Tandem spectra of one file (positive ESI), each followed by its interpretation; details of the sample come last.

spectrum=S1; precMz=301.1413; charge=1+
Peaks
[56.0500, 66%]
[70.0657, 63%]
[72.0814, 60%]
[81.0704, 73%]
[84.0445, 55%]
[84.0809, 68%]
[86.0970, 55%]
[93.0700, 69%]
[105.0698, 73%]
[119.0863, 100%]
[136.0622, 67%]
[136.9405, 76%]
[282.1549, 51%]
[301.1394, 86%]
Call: Small ions: 136.0622 C5H6N5+, 119.0863 C9H11+, 105.0698 C8H9+, 93.0700 C7H9+, 86.0970 C5H12N+, 84.0809 C5H10N+, 84.0445 C4H6NO+, 81.0704 C6H9+, 72.0814 C4H10N+, 70.0657 C4H8N+, 56.0500 C3H6N+. Commonly read as 136.0622 (protonated adenine), 86.0970 (leucine or isoleucine immonium), 84.0809 (lysine or pipecolate immonium), though other structures fit.

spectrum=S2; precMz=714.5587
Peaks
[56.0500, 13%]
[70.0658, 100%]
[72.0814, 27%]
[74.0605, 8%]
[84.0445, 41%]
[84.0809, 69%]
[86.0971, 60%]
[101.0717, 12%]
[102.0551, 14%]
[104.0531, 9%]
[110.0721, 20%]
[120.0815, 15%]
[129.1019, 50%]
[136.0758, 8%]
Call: Small ions: 120.0815 C8H10N+, 110.0721 C5H8N3+, 102.0551 C4H8NO2+, 101.0717 C4H9N2O+, 86.0971 C5H12N+, 84.0809 C5H10N+, 84.0445 C4H6NO+, 74.0605 C3H8NO+, 72.0814 C4H10N+, 70.0658 C4H8N+, 56.0500 C3H6N+. Commonly read as 120.0815 (phenylalanine immonium), 110.0721 (histidine immonium), 86.0971 (leucine or isoleucine immonium), though other structures fit.

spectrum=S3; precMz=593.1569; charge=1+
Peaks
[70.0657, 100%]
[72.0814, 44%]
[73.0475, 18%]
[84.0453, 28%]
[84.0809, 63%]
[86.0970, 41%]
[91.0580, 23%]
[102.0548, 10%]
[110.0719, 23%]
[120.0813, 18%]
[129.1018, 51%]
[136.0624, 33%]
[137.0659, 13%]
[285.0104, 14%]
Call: Small ions: 136.0624 C5H6N5+, 120.0813 C8H10N+, 110.0719 C5H8N3+, 102.0548 C4H8NO2+, 86.0970 C5H12N+, 84.0809 C5H10N+, 84.0453 C4H6NO+, 72.0814 C4H10N+, 70.0657 C4H8N+. Commonly read as 136.0624 (protonated adenine), 120.0813 (phenylalanine immonium), 110.0719 (histidine immonium), though other structures fit.

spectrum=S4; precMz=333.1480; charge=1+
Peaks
[86.0062, 37%] C3H4NS+
[97.0108, 32%] C5H5S+
[98.9841, 34%]
[109.1017, 26%] C8H13+
[116.0164, 24%] C4H6NOS+
[137.0953, 41%]
[154.1236, 33%] C9H16NO+ (loss of C5H9NO4S)
[169.0681, 24%] C9H13OS+ (loss of C5H12N2O4)
[172.1322, 23%]
[184.1317, 25%]
[212.1098, 100%]
[230.1211, 45%] C11H20NO2S+ (loss of C3H5NO3)
[230.1398, 37%] C11H20NO4+ (loss of C3H5NOS)
[333.1489, 38%] C14H25N2O5S+ (precursor)
Call: Likely formula C14H24N2O5S ([M+H]+, ion C14H25N2O5S+).
Chance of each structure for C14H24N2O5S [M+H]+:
  O=C(O)CCCCCCCC1NC(C(=O)NCC(=O)O)CS1 (in silico), p=0.17
  something else, p=0.83

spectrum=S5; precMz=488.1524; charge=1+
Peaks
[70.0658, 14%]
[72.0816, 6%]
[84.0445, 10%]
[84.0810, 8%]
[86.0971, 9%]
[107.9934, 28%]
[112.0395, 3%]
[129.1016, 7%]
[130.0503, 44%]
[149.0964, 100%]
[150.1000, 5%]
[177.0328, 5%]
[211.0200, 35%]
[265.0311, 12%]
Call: Small ions: 149.0964 C10H13O+, 130.0503 C5H8NO3+, 86.0971 C5H12N+, 84.0810 C5H10N+, 84.0445 C4H6NO+, 72.0816 C4H10N+, 70.0658 C4H8N+.

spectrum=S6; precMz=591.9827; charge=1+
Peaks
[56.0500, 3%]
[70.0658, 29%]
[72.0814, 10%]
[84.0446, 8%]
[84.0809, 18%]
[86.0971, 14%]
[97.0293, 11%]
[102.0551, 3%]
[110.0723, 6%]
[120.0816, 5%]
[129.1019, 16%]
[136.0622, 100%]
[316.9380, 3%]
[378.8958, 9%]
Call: Small ions: 136.0622 C5H6N5+, 97.0293 C5H5O2+, 86.0971 C5H12N+, 84.0809 C5H10N+, 84.0446 C4H6NO+, 72.0814 C4H10N+, 70.0658 C4H8N+. Commonly read as 136.0622 (protonated adenine), 84.0809 (lysine or pipecolate immonium), 70.0658 (proline immonium), though other structures fit.

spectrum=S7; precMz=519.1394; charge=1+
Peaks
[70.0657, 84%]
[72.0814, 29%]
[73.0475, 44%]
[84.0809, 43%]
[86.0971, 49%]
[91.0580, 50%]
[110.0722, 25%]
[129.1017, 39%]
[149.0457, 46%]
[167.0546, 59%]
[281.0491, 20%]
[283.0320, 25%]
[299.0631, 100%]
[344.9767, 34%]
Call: Small ions: 110.0722 C5H8N3+, 86.0971 C5H12N+, 84.0809 C5H10N+, 72.0814 C4H10N+, 70.0657 C4H8N+. Commonly read as 110.0722 (histidine immonium), 86.0971 (leucine or isoleucine immonium), 84.0809 (lysine or pipecolate immonium), though other structures fit.

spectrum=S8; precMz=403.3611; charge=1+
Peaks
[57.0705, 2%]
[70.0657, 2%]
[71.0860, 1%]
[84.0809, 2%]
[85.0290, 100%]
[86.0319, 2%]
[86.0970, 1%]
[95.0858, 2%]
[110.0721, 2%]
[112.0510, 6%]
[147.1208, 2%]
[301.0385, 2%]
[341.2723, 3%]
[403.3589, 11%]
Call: Small ions: 112.0510 C4H6N3O+, 85.0290 C4H5O2+.

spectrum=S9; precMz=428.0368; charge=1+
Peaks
[59.0496, 2%]
[70.0658, 5%] C4H8N+
[73.0475, 4%]
[84.0809, 2%]
[85.0290, 2%]
[86.0971, 3%]
[91.0580, 4%]
[97.0291, 4%] C5H5O2+
[136.0622, 100%] C5H6N5+
[137.0644, 3%]
[149.0456, 2%]
[167.0545, 3%]
[348.0726, 4%]
[359.0311, 3%]
Call: [M+H]+ of C10H15N5O10P2; probably Adenosine 5'-diphosphate, Nc1ncnc2c1ncn2C1OC(COP(=O)(O)OP(=O)(O)O)C(O)C1O or a near isomer.
Chance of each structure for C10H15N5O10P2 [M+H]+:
  Adenosine 5'-diphosphate, Nc1ncnc2c1ncn2C1OC(COP(=O)(O)OP(=O)(O)O)C(O)C1O, p=0.36
  Adenosine 3',5'-diphosphate, Nc1ncnc2c1ncn2C1OC(COP(=O)(O)O)C(OP(=O)(O)O)C1O, p=0.06
  something else, p=0.58

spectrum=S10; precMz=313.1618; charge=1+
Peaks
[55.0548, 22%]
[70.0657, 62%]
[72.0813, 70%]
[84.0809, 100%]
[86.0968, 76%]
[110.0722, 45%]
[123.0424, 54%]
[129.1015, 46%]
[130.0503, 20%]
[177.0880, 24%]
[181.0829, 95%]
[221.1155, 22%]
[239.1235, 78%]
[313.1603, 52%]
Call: Small ions: 86.0968 C5H12N+, 84.0809 C5H10N+, 72.0813 C4H10N+, 70.0657 C4H8N+, 55.0548 C4H7+. Commonly read as 86.0968 (leucine or isoleucine immonium), 84.0809 (lysine or pipecolate immonium), 70.0657 (proline immonium), though other structures fit.

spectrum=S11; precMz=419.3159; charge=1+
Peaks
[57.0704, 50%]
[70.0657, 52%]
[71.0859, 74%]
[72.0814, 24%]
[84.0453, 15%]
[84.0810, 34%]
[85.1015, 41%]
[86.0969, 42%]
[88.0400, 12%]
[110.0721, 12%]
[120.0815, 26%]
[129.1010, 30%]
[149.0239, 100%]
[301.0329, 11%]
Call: Small ions: 120.0815 C8H10N+, 110.0721 C5H8N3+, 88.0400 C3H6NO2+, 86.0969 C5H12N+, 85.1015 C6H13+, 84.0810 C5H10N+, 84.0453 C4H6NO+, 72.0814 C4H10N+, 71.0859 C5H11+, 70.0657 C4H8N+, 57.0704 C4H9+. Commonly read as 120.0815 (phenylalanine immonium), 86.0969 (leucine or isoleucine immonium), 84.0810 (lysine or pipecolate immonium), though other structures fit.

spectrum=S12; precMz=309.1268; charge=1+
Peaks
[59.0608, 13%] C2H7N2+
[76.0220, 13%] C2H6NS+
[84.0444, 5%] C4H6NO+
[87.0264, 5%] C4H7S+
[91.0550, 17%] C7H7+ benzyl/tropylium
[100.0401, 22%] C4H6NO2+
[128.0531, 99%] C6H10NS+ (loss of C9H11NO3)
[136.0757, 19%] C8H10NO+ (piece *NC(=O)Cc1ccccc1)
[146.0633, 11%] C6H12NOS+ (loss of C9H9NO2)
[162.0228, 6%] C5H8NO3S+ (loss of C10H13N)
[174.0587, 100%] C7H12NO2S+ (piece *CC1NC(C(=O)O)C(C)(C)S1)
[177.1032, 13%] C10H13N2O+ (loss of C5H8O2S)
[263.1193, 14%]
[309.1262, 18%] C15H21N2O3S+ (precursor)
Call: [M+H]+ of C15H20N2O3S, probably benzylpenilloic acid, CC1(C)SC(CNC(=O)Cc2ccccc2)NC1C(=O)O.
Chance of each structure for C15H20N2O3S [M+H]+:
  benzylpenilloic acid, CC1(C)SC(CNC(=O)Cc2ccccc2)NC1C(=O)O, p=0.77
  something else, p=0.23

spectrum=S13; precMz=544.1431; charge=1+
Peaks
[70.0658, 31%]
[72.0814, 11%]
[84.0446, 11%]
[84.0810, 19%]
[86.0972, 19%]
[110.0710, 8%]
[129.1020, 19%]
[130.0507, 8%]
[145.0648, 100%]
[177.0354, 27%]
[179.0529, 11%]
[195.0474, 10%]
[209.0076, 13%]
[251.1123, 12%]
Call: Small ions: 130.0507 C5H8NO3+, 86.0972 C5H12N+, 84.0810 C5H10N+, 84.0446 C4H6NO+, 72.0814 C4H10N+, 70.0658 C4H8N+. Commonly read as 86.0972 (leucine or isoleucine immonium), 84.0810 (lysine or pipecolate immonium), 70.0658 (proline immonium), though other structures fit.

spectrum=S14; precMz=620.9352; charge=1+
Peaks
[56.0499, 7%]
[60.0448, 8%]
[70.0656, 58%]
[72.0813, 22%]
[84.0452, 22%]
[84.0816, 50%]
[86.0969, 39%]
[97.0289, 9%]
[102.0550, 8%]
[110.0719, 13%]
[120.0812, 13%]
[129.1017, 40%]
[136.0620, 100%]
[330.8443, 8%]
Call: Small ions: 136.0620 C5H6N5+, 120.0812 C8H10N+, 110.0719 C5H8N3+, 102.0550 C4H8NO2+, 97.0289 C5H5O2+, 86.0969 C5H12N+, 84.0816 C5H10N+, 84.0452 C4H6NO+, 72.0813 C4H10N+, 70.0656 C4H8N+, 60.0448 C2H6NO+, 56.0499 C3H6N+. Commonly read as 136.0620 (protonated adenine), 86.0969 (leucine or isoleucine immonium), 84.0816 (lysine or pipecolate immonium), though other structures fit.

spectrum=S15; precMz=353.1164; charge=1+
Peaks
[69.0705, 23%] C5H9+
[70.0659, 16%] C4H8N+
[91.0542, 43%] C7H7+
[95.0860, 26%] C7H11+
[100.0390, 23%] C4H6NO2+
[101.0598, 22%] C5H9O2+
[114.0379, 28%] C5H8NS+
[128.0532, 100%] C6H10NS+
[136.0758, 19%] C8H10NO+
[160.0422, 71%]
[174.0587, 82%] C7H12NO2S+ (loss of C9H9NO3)
[271.0749, 55%] C11H15N2O4S+ (loss of C5H6O)
[273.0898, 20%]
[334.2038, 27%]
Call: Likely formula C16H20N2O5S ([M+H]+, ion C16H21N2O5S+).
Chance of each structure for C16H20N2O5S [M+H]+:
  Benzylpenicilloic acid, CC1(C)SC(C(NC(=O)Cc2ccccc2)C(=O)O)NC1C(=O)O, p=0.40
  CC1(C)C(C(=O)O)N2C(=O)C(NC(=O)Cc3ccccc3)C2[SH]1O, p=0.14
  something else, p=0.46

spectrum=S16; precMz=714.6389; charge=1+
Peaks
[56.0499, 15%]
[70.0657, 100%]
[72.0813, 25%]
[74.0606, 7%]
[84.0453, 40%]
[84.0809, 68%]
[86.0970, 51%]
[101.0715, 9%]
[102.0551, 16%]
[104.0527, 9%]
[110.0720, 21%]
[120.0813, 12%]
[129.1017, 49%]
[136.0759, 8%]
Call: Small ions: 136.0759 C8H10NO+, 120.0813 C8H10N+, 110.0720 C5H8N3+, 102.0551 C4H8NO2+, 101.0715 C4H9N2O+, 86.0970 C5H12N+, 84.0809 C5H10N+, 84.0453 C4H6NO+, 74.0606 C3H8NO+, 72.0813 C4H10N+, 70.0657 C4H8N+, 56.0499 C3H6N+. Commonly read as 110.0720 (histidine immonium), 86.0970 (leucine or isoleucine immonium), 84.0809 (lysine or pipecolate immonium), though other structures fit.

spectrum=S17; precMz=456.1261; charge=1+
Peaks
[70.0658, 11%] C4H8N+
[87.0266, 3%]
[91.0550, 10%] C7H7+
[114.0378, 33%] C5H8NS+
[116.0713, 5%] C5H10NO2+
[120.0815, 13%] C8H10N+
[122.0274, 10%] C3H8NO2S+
[148.0755, 7%] C9H10NO+
[160.0421, 100%]
[161.0379, 4%] C5H9N2O2S+
[176.0703, 29%]
[217.0635, 24%]
[220.0427, 15%] C11H10NO2S+
[335.1045, 3%]
Call: Ion formula C19H26N3O6S2+; adduct and structure open.

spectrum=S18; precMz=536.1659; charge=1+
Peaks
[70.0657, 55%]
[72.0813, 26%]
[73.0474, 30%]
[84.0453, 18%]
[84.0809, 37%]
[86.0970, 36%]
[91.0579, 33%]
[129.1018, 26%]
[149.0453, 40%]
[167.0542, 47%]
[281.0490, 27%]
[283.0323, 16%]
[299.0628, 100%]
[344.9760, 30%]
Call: Small ions: 149.0453 C5H9O5+, 86.0970 C5H12N+, 84.0809 C5H10N+, 84.0453 C4H6NO+, 72.0813 C4H10N+, 70.0657 C4H8N+. Commonly read as 84.0809 (lysine or pipecolate immonium), 84.0453 (glutamate or glutamine fragment), 70.0657 (proline immonium), though other structures fit.

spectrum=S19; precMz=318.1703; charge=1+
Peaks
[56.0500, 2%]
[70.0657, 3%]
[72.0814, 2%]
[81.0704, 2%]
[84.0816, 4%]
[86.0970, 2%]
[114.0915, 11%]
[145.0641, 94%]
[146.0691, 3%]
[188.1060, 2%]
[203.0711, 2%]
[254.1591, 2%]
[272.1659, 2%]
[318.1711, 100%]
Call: Tentative composition C18H24NO4+.

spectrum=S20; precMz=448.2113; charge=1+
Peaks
[70.0656, 25%] C4H8N+
[76.0219, 44%] C2H6NS+
[81.0705, 31%] C6H9+
[84.0444, 26%] C4H6NO+
[86.0972, 17%] C5H12N+
[116.0164, 31%] C4H6NOS+
[130.0505, 24%] C5H8NO3+
[140.1434, 26%] C9H18N+
[144.0120, 20%] C5H6NO2S+
[149.0240, 84%] C8H5O3+
[162.0230, 48%] C5H8NO3S+
[198.1306, 44%]
[198.1485, 23%]
[301.1564, 100%] C17H21N2O3+ (loss of C2H13NO4S)
Call: Likely formula C19H33N3O7S ([M+H]+, ion C19H34N3O7S+). Likely class: Carboxylic acids and derivatives. A better scan would help confirm this.
Chance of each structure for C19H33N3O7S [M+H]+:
  CCCCCCC(CC=O)SCC(NC(=O)CCC(N)C(=O)O)C(=O)NCC(=O)O, p=0.34
  CCCCCCCC(C=O)SCC(NC(=O)CCC(N)C(=O)O)C(=O)NCC(=O)O (in silico), p=0.03
  something else, p=0.63

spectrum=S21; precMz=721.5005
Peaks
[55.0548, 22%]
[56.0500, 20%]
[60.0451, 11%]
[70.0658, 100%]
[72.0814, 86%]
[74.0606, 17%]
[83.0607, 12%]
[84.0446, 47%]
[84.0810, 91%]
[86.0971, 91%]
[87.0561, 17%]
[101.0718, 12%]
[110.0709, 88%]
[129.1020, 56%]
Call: Small ions: 101.0718 C4H9N2O+, 87.0561 C3H7N2O+, 86.0971 C5H12N+, 84.0810 C5H10N+, 84.0446 C4H6NO+, 83.0607 C4H7N2+, 74.0606 C3H8NO+, 72.0814 C4H10N+, 70.0658 C4H8N+, 60.0451 C2H6NO+, 56.0500 C3H6N+, 55.0548 C4H7+. Commonly read as 86.0971 (leucine or isoleucine immonium), 84.0810 (lysine or pipecolate immonium), 84.0446 (glutamate or glutamine fragment), though other structures fit. Candidate ion formulas, none certain: C41H65N6O5+, score 0.08.

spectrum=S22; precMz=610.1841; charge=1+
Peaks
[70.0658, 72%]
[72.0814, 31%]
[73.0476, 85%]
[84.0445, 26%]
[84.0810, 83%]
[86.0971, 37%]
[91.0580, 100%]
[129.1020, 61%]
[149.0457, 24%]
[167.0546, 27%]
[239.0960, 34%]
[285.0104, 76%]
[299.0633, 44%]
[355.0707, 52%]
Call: Small ions: 86.0971 C5H12N+, 84.0810 C5H10N+, 84.0445 C4H6NO+, 72.0814 C4H10N+, 70.0658 C4H8N+. Commonly read as 84.0810 (lysine or pipecolate immonium), 84.0445 (glutamate or glutamine fragment), 70.0658 (proline immonium), though other structures fit.

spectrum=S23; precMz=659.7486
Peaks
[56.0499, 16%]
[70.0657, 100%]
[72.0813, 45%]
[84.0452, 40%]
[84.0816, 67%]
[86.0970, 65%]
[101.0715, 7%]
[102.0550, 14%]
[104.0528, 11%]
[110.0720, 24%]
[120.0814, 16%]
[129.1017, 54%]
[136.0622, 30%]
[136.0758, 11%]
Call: Small ions: 136.0622 C5H6N5+, 120.0814 C8H10N+, 110.0720 C5H8N3+, 102.0550 C4H8NO2+, 101.0715 C4H9N2O+, 86.0970 C5H12N+, 84.0816 C5H10N+, 84.0452 C4H6NO+, 72.0813 C4H10N+, 70.0657 C4H8N+, 56.0499 C3H6N+. Commonly read as 136.0622 (protonated adenine), 120.0814 (phenylalanine immonium), 110.0720 (histidine immonium), though other structures fit.

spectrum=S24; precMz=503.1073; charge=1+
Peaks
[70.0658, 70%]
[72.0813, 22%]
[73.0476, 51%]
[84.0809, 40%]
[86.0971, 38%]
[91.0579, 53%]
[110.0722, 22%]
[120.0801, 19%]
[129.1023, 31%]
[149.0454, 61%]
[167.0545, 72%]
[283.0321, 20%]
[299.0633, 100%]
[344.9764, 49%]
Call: Small ions: 149.0454 C5H9O5+, 110.0722 C5H8N3+, 86.0971 C5H12N+, 84.0809 C5H10N+, 72.0813 C4H10N+, 70.0658 C4H8N+. Commonly read as 110.0722 (histidine immonium), 86.0971 (leucine or isoleucine immonium), 84.0809 (lysine or pipecolate immonium), though other structures fit.

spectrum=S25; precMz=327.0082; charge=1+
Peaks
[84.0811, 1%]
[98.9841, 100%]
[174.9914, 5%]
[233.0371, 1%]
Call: Tentative composition C9H19Cl3O4P+. Likely class: Organic phosphoric acids and derivatives.
Chance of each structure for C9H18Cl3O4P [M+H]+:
  Tris(1-chloro-2-propyl)phosphate, CC(CCl)OP(=O)(OC(C)CCl)OC(C)CCl, p=0.10
  Tris(2-chloropropyl) phosphate, CC(Cl)COP(=O)(OCC(C)Cl)OCC(C)Cl, p=0.04
  something else, p=0.86

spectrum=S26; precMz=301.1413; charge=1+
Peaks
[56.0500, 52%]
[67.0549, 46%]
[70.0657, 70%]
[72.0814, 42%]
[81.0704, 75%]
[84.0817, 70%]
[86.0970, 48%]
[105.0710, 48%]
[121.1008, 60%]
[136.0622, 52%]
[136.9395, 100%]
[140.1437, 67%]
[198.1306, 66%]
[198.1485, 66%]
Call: Small ions: 140.1437 C9H18N+, 136.0622 C5H6N5+, 86.0970 C5H12N+, 84.0817 C5H10N+, 81.0704 C6H9+, 72.0814 C4H10N+, 70.0657 C4H8N+, 67.0549 C5H7+, 56.0500 C3H6N+. Commonly read as 136.0622 (protonated adenine), 86.0970 (leucine or isoleucine immonium), 84.0817 (lysine or pipecolate immonium), though other structures fit.

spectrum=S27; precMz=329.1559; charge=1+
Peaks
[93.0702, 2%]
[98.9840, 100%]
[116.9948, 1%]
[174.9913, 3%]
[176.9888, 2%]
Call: Candidate ion formulas, none certain: C14H26NaO7+, score 0.09.

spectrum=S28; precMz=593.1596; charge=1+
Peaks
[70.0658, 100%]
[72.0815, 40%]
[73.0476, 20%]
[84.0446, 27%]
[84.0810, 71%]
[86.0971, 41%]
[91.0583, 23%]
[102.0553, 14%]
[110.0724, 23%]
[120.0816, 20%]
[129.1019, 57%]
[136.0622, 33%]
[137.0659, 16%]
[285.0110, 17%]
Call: Small ions: 136.0622 C5H6N5+, 120.0816 C8H10N+, 102.0553 C4H8NO2+, 86.0971 C5H12N+, 84.0810 C5H10N+, 84.0446 C4H6NO+, 72.0815 C4H10N+, 70.0658 C4H8N+. Commonly read as 136.0622 (protonated adenine), 120.0816 (phenylalanine immonium), 84.0810 (lysine or pipecolate immonium), though other structures fit.

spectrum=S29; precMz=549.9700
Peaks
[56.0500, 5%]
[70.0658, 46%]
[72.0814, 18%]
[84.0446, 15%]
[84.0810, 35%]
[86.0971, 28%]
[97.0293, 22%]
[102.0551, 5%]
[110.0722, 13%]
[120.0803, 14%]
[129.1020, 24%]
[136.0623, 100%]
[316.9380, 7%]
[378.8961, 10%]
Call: Small ions: 136.0623 C5H6N5+, 102.0551 C4H8NO2+, 97.0293 C5H5O2+, 86.0971 C5H12N+, 84.0810 C5H10N+, 84.0446 C4H6NO+, 72.0814 C4H10N+, 70.0658 C4H8N+, 56.0500 C3H6N+. Commonly read as 136.0623 (protonated adenine), 84.0810 (lysine or pipecolate immonium), 70.0658 (proline immonium), though other structures fit.

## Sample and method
Source given for the study: Rattus norvegicus
Mass spectrometer: Thermo Q Exactive HF-X Orbitrap
Sample metadata: method: positive ion mode, reversed phase HSS T3; material: Rat H9C2 cell line; chromatography: Reversed phase; ACQUITY UPLC HSS T3 (100 x 2.1mm,1.8um)
Title: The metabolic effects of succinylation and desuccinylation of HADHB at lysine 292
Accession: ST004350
